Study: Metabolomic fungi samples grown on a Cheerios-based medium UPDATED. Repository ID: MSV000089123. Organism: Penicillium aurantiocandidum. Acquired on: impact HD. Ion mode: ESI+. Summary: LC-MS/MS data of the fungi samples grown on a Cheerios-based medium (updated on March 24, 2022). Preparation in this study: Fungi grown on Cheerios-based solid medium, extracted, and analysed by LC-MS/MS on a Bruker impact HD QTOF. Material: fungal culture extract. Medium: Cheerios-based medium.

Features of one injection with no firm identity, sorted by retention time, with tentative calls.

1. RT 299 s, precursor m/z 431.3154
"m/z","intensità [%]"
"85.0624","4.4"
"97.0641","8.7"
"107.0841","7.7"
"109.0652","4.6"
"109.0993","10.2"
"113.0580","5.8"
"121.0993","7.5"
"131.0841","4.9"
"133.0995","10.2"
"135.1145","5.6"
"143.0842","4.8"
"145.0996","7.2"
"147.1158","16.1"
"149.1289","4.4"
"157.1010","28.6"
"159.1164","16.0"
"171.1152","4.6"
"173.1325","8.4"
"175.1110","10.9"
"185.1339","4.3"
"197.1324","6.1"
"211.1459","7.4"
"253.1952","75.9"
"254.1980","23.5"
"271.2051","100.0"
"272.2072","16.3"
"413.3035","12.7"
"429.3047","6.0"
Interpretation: The ion is C27H43O4+. This scan alone may not settle the call.

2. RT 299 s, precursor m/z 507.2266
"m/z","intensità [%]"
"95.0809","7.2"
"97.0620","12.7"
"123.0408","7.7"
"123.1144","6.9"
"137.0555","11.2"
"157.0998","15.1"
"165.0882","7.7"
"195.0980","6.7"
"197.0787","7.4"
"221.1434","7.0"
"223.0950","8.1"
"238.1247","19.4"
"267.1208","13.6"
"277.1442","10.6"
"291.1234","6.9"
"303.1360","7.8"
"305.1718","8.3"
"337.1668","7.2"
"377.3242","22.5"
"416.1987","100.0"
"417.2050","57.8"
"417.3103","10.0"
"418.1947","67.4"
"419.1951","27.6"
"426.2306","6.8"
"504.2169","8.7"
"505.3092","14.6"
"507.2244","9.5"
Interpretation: Tentatively Asperphenamate, O=C(NC(COC(=O)C(Cc1ccccc1)NC(=O)c1ccccc1)Cc1ccccc1)c1ccccc1 or a related isomer (C32H30N2O4, [M+H]+).
Fragment ions: 157.0998 C12H13+; 197.0787 C10H13O4+; 223.0950 C12H15O4+; 277.1442 C19H19NO+•; 303.1360 C21H19O2+; 337.1668 C24H21N2+; 416.1987 C30H26NO+ (loss of C2H5NO3); 417.2050 C30H27NO+•; 418.1947 C26H28NO4+ (loss of C6H3N); 419.1951 C30H27O2+ (loss of C2H4N2O2); 507.2244 C32H31N2O4+ precursor
Candidates for C32H30N2O4 [M+H]+, with the chance of each: Asperphenamate, O=C(NC(COC(=O)C(Cc1ccccc1)NC(=O)c1ccccc1)Cc1ccccc1)c1ccccc1 (0.47); something else (0.53)

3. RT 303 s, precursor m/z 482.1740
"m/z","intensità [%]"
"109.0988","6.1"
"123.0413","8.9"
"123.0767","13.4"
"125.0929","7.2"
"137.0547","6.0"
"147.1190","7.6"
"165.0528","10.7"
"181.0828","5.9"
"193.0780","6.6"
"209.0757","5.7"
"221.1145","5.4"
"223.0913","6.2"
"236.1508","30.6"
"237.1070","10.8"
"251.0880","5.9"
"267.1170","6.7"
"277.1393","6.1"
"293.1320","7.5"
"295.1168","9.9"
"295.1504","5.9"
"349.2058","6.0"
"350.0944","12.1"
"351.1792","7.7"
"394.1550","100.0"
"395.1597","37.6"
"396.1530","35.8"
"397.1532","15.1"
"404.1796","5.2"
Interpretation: Tentative formulas, best first: C25H28N3O5S+, score 0.16. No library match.

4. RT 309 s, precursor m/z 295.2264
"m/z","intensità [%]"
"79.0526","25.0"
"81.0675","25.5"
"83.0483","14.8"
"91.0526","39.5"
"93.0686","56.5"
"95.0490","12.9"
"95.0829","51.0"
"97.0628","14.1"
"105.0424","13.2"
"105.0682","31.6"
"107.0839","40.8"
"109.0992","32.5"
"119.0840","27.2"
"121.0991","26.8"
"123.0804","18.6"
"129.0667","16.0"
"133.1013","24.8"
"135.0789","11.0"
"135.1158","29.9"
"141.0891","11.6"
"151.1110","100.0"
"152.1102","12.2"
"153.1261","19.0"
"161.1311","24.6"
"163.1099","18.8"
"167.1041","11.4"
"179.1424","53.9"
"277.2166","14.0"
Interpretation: C18H31O3+; most likely C18H30O3 as [M+H]+. No structure assigned.
Fragment ions: 79.0526 C6H7+; 83.0483 C5H7O+; 91.0526 C7H7+; 93.0686 C7H9+; 95.0490 C6H7O+; 97.0628 C6H9O+; 105.0682 C8H9+; 107.0839 C8H11+; 109.0992 C8H13+; 119.0840 C9H11+; 121.0991 C9H13+; 135.0789 C9H11O+; 135.1158 C10H15+; 141.0891 C8H13O2+; 151.1110 C10H15O+; 153.1261 C10H17O+; 161.1311 C12H17+; 163.1099 C11H15O+; 167.1041 C10H15O2+

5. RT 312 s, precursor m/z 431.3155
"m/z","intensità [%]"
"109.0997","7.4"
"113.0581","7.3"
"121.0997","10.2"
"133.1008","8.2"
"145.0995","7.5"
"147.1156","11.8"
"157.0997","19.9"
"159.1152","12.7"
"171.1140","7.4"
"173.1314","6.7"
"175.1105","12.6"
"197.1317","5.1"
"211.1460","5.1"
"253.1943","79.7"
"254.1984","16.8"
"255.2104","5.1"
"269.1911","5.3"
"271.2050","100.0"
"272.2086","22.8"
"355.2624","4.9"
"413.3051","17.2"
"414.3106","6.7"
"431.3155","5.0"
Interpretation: C27H43O4+; most likely C27H42O4 as [M+H]+. No structure assigned.

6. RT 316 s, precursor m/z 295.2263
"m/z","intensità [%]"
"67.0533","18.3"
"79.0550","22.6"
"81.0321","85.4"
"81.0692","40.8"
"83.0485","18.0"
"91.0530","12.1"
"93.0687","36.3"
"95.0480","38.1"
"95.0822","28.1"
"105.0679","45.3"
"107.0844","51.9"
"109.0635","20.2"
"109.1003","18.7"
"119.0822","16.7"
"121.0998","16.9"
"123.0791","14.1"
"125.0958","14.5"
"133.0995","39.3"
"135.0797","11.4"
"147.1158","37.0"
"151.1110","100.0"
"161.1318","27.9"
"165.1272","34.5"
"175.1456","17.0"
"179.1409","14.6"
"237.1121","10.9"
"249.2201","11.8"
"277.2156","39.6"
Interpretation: Likely the lipid FA 18:3;O (C18H30O3, [M+H]+).
Fragment ions: 67.0533 C5H7+; 81.0321 C5H5O+; 81.0692 C6H9+; 83.0485 C5H7O+; 91.0530 C7H7+; 93.0687 C7H9+; 95.0480 C6H7O+; 105.0679 C8H9+; 107.0844 C8H11+; 109.0635 C7H9O+; 109.1003 C8H13+; 121.0998 C9H13+; 125.0958 C8H13O+; 133.0995 C10H13+; 135.0797 C9H11O+; 147.1158 C11H15+; 151.1110 C10H15O+; 161.1318 C12H17+; 175.1456 C13H19+; 179.1409 C12H19O+; 249.2201 C17H29O+ (loss of CH2O2)

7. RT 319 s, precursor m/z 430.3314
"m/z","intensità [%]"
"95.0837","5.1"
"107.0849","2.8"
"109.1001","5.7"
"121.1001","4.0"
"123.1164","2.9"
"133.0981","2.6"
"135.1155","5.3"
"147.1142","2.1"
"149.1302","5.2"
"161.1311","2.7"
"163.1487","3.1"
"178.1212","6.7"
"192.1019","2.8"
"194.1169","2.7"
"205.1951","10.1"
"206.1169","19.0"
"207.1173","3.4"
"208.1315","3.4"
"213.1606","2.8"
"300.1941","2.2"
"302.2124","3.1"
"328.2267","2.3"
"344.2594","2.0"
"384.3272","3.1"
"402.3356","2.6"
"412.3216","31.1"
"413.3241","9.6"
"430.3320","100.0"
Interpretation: By mass alone: 161.1311 C12H17+, 149.1302 C11H17+, 135.1155 C10H15+, 123.1164 C9H15+, 121.1001 C9H13+, 109.1001 C8H13+, 107.0849 C8H11+, 95.0837 C7H11+. No confident formula. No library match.

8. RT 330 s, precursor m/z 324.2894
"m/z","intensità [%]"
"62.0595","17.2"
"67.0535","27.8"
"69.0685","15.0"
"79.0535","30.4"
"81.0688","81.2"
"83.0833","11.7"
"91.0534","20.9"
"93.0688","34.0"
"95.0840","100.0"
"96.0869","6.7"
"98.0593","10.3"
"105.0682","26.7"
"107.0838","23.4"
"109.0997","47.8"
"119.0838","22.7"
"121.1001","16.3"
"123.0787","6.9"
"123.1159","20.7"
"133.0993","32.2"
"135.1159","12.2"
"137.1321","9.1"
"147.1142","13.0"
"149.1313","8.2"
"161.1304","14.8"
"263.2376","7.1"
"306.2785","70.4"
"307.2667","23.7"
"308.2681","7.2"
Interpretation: C20H38NO2+; most likely C20H37NO2 as [M+H]+. No structure assigned.
Fragment ions: 62.0595 C2H8NO+; 67.0535 C5H7+; 69.0685 C5H9+; 79.0535 C6H7+; 81.0688 C6H9+; 91.0534 C7H7+; 93.0688 C7H9+; 95.0840 C7H11+; 98.0593 C5H8NO+; 105.0682 C8H9+; 107.0838 C8H11+; 109.0997 C8H13+; 119.0838 C9H11+; 121.1001 C9H13+; 123.1159 C9H15+; 133.0993 C10H13+; 135.1159 C10H15+; 149.1313 C11H17+; 161.1304 C12H17+

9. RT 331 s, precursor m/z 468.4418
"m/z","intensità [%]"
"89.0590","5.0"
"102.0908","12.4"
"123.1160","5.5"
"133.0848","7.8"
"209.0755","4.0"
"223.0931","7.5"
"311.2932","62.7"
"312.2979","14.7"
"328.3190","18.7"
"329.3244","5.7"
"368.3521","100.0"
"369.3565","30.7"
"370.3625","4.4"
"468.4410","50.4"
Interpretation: By mass alone: 133.0848 C6H13O3+, 123.1160 C9H15+, 102.0908 C5H12NO+, 89.0590 C4H9O2+. No confident formula. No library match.

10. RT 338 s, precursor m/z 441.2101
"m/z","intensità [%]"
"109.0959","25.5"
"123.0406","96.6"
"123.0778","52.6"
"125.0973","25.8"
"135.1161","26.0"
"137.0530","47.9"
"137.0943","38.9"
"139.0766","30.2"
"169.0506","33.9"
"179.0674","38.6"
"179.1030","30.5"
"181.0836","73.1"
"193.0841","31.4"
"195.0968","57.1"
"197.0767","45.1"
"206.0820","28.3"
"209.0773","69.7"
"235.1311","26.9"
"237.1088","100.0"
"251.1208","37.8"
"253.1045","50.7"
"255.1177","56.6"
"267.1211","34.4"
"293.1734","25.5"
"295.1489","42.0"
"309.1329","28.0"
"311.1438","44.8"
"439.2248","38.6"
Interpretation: Neutral losses: C6H10O4 to 295.1489. By mass alone: 135.1161 C10H15+. No confident formula. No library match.

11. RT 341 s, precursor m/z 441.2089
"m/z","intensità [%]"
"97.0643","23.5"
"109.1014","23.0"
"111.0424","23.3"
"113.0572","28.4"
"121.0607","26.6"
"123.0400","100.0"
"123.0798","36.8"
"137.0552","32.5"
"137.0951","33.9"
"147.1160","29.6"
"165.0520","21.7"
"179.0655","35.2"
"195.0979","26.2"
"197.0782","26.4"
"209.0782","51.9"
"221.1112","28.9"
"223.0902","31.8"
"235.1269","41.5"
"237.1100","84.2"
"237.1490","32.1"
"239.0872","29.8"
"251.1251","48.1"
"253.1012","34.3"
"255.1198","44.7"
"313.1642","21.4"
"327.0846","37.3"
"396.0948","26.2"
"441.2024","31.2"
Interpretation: By mass alone: 147.1160 C11H15+, 137.0951 C9H13O+, 97.0643 C6H9O+. No confident formula. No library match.

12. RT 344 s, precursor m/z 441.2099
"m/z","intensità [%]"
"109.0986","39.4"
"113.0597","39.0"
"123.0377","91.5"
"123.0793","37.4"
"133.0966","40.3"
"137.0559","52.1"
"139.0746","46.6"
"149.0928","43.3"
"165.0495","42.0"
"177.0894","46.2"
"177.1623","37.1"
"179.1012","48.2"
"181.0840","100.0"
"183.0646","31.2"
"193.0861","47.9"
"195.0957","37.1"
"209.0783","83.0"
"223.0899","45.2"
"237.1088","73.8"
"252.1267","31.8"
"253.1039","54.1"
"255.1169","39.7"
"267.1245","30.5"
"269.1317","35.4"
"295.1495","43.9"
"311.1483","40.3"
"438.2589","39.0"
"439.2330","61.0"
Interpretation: Best ion formula, uncertain: C22H33O9+. This scan alone may not settle the call. Some main peaks are unassigned, so the spectrum may be mixed.

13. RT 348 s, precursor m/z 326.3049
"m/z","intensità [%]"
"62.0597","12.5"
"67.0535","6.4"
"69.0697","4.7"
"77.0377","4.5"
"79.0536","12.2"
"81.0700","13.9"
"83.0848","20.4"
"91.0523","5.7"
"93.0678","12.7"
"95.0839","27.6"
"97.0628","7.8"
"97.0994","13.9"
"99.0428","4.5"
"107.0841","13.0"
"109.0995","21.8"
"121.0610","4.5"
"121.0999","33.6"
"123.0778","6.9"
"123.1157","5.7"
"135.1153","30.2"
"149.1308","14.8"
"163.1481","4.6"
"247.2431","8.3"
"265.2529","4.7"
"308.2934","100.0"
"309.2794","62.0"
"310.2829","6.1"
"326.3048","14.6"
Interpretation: Tentatively the lipid NAE 18:1 (C20H39NO2, [M+H]+).
Fragment ions: 62.0597 C2H8NO+; 67.0535 C5H7+; 69.0697 C5H9+; 77.0377 C6H5+; 79.0536 C6H7+; 81.0700 C6H9+; 83.0848 C6H11+; 91.0523 C7H7+; 95.0839 C7H11+; 97.0994 C7H13+; 99.0428 C5H7O2+; 107.0841 C8H11+; 109.0995 C8H13+; 121.0999 C9H13+; 123.1157 C9H15+; 135.1153 C10H15+; 149.1308 C11H17+; 308.2934 C20H38NO+ (loss of H2O); 326.3048 C20H40NO2+ precursor

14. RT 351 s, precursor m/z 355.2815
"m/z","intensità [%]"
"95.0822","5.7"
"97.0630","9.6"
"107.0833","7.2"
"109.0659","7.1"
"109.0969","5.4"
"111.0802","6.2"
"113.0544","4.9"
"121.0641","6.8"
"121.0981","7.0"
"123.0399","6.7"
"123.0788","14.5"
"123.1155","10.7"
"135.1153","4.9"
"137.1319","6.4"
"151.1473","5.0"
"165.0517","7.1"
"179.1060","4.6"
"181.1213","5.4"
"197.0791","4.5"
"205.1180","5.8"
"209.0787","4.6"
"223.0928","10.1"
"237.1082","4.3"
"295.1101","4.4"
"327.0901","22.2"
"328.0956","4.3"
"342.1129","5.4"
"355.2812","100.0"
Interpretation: Best ion formula, uncertain: C21H39O4+. This scan alone may not settle the call.

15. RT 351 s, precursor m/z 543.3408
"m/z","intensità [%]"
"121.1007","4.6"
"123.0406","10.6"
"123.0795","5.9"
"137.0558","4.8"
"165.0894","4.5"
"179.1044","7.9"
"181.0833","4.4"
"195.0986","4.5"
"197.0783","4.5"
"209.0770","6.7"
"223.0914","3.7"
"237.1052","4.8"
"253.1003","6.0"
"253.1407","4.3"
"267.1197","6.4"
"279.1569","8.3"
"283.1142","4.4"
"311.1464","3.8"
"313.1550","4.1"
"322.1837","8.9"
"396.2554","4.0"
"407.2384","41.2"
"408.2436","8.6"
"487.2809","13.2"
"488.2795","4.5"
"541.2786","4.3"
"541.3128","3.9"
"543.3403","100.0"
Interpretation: By mass alone: 121.1007 C9H13+. No confident formula. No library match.

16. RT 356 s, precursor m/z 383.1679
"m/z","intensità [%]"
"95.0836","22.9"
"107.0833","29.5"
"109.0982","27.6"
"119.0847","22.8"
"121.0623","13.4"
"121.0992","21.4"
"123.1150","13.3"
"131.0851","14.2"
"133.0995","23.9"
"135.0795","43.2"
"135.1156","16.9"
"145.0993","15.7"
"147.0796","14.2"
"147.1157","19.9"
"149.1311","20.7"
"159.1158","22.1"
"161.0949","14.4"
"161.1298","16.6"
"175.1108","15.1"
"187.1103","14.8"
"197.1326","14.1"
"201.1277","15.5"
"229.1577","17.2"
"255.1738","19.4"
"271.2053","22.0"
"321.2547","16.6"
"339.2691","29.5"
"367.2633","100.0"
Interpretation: By mass alone: 159.1158 C12H15+, 149.1311 C11H17+, 147.1157 C11H15+, 145.0993 C11H13+, 135.1156 C10H15+, 135.0795 C9H11O+, 133.0995 C10H13+, 131.0851 C10H11+, 123.1150 C9H15+, 121.0992 C9H13+, 119.0847 C9H11+, 95.0836 C7H11+. No confident formula. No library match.

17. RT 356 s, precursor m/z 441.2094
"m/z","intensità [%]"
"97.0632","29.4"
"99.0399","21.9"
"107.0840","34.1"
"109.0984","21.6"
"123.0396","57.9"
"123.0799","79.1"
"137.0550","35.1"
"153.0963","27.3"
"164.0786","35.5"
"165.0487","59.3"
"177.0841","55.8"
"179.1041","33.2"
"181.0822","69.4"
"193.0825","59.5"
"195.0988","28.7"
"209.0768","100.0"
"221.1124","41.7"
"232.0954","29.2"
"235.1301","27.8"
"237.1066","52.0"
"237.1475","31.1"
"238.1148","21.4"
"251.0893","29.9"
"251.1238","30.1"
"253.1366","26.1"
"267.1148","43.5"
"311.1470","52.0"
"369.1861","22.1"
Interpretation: C20H34NaO9+; most likely C20H34O9 as [M+Na]+. No structure assigned. This scan alone may not settle the call.
Fragment ions: 97.0632 C6H9O+; 99.0399 C3H8NaO2+; 107.0840 C8H11+; 137.0550 C6H10NaO2+; 179.1041 C11H15O2+; 181.0822 C8H14NaO3+; 193.0825 C9H14NaO3+; 195.0988 C11H15O3+; 221.1124 C11H18NaO3+; 235.1301 C14H19O3+; 237.1066 C11H18NaO4+; 237.1475 C14H21O3+; 311.1470 C16H23O6+

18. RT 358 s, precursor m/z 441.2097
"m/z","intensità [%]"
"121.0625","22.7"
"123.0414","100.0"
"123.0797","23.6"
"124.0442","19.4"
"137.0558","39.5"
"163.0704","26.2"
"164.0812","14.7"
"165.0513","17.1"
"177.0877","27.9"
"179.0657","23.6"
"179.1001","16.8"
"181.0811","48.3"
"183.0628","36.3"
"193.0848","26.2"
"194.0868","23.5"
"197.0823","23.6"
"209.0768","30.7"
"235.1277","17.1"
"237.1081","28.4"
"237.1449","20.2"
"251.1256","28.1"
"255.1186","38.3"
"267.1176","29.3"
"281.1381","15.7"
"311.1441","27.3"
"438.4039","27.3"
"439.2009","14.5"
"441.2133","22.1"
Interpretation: C20H34NaO9+; most likely C20H34O9 as [M+Na]+. No structure assigned. This scan alone may not settle the call.
Fragment ions: 137.0558 C6H10NaO2+; 163.0704 C8H12NaO2+; 164.0812 C10H12O2+•; 165.0513 C7H10NaO3+; 177.0877 C9H14NaO2+; 179.0657 C8H12NaO3+; 181.0811 C8H14NaO3+; 183.0628 C9H11O4+; 193.0848 C11H13O3+; 235.1277 C12H20NaO3+; 237.1081 C11H18NaO4+; 251.1256 C14H19O4+; 267.1176 C12H20NaO5+

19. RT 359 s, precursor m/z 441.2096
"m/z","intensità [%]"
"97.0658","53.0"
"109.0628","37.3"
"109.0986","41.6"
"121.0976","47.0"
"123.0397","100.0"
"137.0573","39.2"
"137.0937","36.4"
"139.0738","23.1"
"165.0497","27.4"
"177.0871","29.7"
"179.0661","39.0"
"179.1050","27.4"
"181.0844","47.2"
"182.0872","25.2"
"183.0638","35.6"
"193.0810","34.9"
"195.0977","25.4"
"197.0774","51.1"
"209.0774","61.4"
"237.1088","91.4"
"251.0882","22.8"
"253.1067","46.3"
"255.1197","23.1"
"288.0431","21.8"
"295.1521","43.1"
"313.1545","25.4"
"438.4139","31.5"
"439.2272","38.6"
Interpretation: Best ion formula, uncertain: C22H33O9+. This scan alone may not settle the call. Some main peaks are unassigned, so the spectrum may be mixed.
